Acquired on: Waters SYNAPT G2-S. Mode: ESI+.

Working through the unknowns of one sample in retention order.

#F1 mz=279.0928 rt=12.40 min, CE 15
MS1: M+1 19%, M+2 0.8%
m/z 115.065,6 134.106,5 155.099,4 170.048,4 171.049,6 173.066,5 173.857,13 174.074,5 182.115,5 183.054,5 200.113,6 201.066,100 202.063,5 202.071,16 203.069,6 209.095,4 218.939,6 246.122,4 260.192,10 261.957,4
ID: The ion is C18H16OP+. A better scan would help confirm this. Some main peaks are unassigned, so the spectrum may be mixed.

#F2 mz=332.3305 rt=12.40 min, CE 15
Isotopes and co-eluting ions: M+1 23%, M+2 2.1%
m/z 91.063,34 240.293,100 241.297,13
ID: The ion is C23H42N+. A better scan would help confirm this.

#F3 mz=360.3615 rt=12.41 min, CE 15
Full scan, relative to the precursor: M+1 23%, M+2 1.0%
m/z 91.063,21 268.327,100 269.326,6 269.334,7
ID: Best ion formula, uncertain: C25H46N+. A better scan would help confirm this.

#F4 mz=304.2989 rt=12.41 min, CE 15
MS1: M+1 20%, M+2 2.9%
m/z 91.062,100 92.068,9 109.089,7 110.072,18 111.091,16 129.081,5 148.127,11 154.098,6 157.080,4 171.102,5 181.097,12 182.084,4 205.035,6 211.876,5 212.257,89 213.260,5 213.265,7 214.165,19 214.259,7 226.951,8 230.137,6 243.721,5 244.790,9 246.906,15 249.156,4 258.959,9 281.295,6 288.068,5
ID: Best ion formula, uncertain: C21H38N+. A better scan would help confirm this.

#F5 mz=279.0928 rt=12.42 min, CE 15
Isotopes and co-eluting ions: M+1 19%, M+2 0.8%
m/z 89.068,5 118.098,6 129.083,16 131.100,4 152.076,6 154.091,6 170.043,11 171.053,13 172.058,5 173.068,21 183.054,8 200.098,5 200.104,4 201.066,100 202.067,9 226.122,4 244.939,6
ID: The ion is C18H16OP+. A better scan would help confirm this. Some main peaks are unassigned, so the spectrum may be mixed.

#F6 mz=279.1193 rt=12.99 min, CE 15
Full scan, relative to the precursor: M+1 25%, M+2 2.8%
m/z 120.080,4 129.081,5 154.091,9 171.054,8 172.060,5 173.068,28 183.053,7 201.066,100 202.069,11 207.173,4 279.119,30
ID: No confident formula. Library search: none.

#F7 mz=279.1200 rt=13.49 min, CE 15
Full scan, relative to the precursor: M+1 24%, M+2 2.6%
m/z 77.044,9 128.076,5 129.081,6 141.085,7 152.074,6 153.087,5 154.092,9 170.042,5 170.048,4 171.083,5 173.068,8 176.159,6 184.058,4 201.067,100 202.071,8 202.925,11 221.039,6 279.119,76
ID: No confident formula. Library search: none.

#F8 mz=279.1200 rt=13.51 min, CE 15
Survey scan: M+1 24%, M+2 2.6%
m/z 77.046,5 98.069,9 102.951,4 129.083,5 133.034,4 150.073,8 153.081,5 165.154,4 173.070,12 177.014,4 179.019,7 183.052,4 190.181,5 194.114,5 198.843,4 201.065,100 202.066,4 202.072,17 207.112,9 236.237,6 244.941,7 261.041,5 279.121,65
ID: No confident formula. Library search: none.

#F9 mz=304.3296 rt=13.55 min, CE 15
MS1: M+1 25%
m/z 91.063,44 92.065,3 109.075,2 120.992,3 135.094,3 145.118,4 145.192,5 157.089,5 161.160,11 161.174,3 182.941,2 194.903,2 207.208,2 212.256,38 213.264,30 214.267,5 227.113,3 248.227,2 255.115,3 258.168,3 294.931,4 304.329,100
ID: Mass differences fit C3H9NO2 to 213.264. No confident formula. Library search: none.

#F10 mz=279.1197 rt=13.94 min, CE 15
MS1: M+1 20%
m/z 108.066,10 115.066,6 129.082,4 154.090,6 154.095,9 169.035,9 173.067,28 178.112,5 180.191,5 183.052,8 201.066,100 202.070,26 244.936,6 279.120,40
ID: No confident formula. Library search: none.

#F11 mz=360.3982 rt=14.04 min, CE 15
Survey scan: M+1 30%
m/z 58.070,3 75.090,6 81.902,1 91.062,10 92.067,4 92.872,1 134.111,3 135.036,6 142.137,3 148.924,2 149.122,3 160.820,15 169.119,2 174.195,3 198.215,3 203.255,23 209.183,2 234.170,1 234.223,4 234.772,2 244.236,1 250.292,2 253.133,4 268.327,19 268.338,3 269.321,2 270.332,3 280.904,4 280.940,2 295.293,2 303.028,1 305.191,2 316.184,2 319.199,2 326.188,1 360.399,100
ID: By mass alone: 75.090 C3H11N2+. No confident formula. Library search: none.

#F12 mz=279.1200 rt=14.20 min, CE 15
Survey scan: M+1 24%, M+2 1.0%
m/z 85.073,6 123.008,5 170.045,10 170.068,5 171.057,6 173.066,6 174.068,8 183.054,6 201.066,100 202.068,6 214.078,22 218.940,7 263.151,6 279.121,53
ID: No confident formula. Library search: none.

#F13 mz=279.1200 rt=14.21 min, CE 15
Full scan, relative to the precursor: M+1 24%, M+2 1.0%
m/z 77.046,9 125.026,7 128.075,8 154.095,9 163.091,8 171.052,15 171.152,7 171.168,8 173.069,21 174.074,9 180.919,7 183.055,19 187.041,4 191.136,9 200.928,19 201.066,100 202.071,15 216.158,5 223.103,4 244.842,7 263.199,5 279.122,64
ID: No confident formula. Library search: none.

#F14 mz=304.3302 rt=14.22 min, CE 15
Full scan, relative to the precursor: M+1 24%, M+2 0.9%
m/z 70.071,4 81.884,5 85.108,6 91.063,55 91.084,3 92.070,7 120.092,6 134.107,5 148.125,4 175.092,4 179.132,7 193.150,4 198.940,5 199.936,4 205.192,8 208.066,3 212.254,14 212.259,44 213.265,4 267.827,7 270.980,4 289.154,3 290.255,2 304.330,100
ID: By mass alone: 92.070 C3H10NO2+, 91.084 C3H11N2O+. No confident formula. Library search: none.

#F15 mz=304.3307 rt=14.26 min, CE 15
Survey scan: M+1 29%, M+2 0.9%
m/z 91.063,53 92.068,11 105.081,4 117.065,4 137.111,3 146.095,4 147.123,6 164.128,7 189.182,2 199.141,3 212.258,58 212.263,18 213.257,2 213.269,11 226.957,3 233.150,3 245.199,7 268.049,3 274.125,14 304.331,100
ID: Mass differences fit C3H9NO2 to 213.269. No confident formula. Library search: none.

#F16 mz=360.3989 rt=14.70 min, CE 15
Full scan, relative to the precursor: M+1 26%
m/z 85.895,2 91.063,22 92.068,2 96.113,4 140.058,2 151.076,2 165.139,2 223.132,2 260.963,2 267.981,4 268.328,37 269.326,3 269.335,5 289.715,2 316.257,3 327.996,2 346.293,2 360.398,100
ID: Mass differences fit C3H9NO2 to 269.335. No confident formula. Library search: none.

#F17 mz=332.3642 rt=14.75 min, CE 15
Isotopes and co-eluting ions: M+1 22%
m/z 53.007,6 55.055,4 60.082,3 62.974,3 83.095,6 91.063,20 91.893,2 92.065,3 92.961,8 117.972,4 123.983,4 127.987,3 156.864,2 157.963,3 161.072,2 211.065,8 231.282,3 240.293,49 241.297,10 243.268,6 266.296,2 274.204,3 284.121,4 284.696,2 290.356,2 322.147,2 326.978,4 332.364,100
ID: By mass alone: 60.082 C3H10N+, 55.055 C4H7+. No confident formula. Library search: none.
